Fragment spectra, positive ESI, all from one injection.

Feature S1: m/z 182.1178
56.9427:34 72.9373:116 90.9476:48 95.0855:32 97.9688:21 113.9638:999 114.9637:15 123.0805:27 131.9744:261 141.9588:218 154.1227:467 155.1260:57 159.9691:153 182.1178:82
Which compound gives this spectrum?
Best ion formula, uncertain: C10H16NO2+. This ion alone may not settle the call. Much of the strong signal is not assigned to this ion. RT 169 s.

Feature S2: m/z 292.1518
81.0700:16[C6H9+] 119.0855:13[C9H11+] 155.1066:13[C9H15O2+] 170.1176:40[C9H16NO2+] 178.0864:17[C10H12NO2+] 197.1176:27[C11H17O3+ loss of C3H6NNaO] 211.1329:11 215.1276:14[C11H19O4+ loss of C3H4NNa] 232.1307:65[C12H19NNaO2+ loss of C2H4O2] 233.1338:12 257.1384:16 274.1411:309[C14H21NNaO3+ loss of H2O] 275.1446:55 292.1517:999[precursor]
What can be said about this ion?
C14H23NNaO4+; most likely C14H23NO4 as [M+Na]+. No structure assigned. RT 178 s.

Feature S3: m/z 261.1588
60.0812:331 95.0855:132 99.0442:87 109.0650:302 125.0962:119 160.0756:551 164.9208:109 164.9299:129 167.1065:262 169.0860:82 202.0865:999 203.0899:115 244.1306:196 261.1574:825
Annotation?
Mass differences fit C3H9N to 202.0865. Small ions: 125.0962 C8H13O+, 109.0650 C7H9O+, 99.0442 C5H7O2+, 95.0855 C7H11+, 60.0812 C3H10N+. Formula: undetermined. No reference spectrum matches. RT 151 s.

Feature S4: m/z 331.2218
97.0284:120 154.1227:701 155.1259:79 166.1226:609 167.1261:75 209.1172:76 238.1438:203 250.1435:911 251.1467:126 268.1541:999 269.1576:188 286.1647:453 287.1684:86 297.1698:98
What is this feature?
Mass differences fit C2H7N to 286.1647. Small ions: 166.1226 C10H16NO+, 154.1227 C9H16NO+, 97.0284 C5H5O2+. Ranked ion formulas (unconfirmed): C16H31N2O5+ (score 0.12, explains 66%). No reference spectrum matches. RT 175 s.

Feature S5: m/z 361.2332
154.1225:63[C9H16NO+] 166.0862:38 166.1227:231[C10H16NO+] 167.0703:22 167.1257:38 194.0814:49[C10H12NO3+] 250.1436:163[C14H20NO3+] 251.1472:36 262.1436:482[C15H20NO3+ loss of C2H13NO3] 263.1472:71 280.1541:252[C15H22NO4+ loss of C2H11NO2] 281.1577:62 298.1647:999[C15H24NO5+ loss of C2H9NO] 299.1682:172
Identity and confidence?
Best ion formula, uncertain: C17H33N2O6+. RT 163 s.

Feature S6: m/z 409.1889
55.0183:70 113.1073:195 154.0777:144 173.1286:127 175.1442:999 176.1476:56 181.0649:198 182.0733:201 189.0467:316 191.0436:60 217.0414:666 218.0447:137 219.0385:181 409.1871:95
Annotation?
Small ions: 173.1286 C8H17N2O2+, 113.1073 C6H13N2+, 55.0183 C3H3O+. Ranked ion formulas (unconfirmed): C21H30ClN2O4+ (score 0.22, explains 88%). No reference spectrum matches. RT 170 s.

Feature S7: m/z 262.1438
55.0183:68[C3H3O+] 95.0854:58[C7H11+] 109.0285:91[C6H5O2+] 109.0761:84 119.0856:83[C9H11+] 121.1012:133[C9H13+] 123.0793:112 137.0965:63[C9H13O+] 154.1227:64[C9H16NO+] 166.1226:81[C10H16NO+ loss of C5H4O2] 202.1229:132[C13H16NO+ loss of C2H4O2] 209.1171:63[C12H17O3+ loss of C3H3N] 227.1279:98 262.1436:999[precursor]
Annotation?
C15H20NO3+; most likely C15H19NO3 as [M+H]+. No structure assigned. RT 164 s.

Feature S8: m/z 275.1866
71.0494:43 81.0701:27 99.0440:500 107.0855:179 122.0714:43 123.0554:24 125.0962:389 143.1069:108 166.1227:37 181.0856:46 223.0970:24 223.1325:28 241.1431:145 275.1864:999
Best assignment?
Small ions: 166.1227 C10H16NO+, 143.1069 C8H15O2+, 125.0962 C8H13O+, 122.0714 C6H8N3+, 99.0440 C5H7O2+, 81.0701 C6H9+, 71.0494 C4H7O+. Formula: undetermined. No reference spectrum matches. RT 163 s.

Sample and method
Source: Homo sapiens
Instrument: Q Exactive
Sample: method: positive mode, Q Exactive; material: stool; clinical group: schizophrenia
Dataset: Schizophrenia and aging study
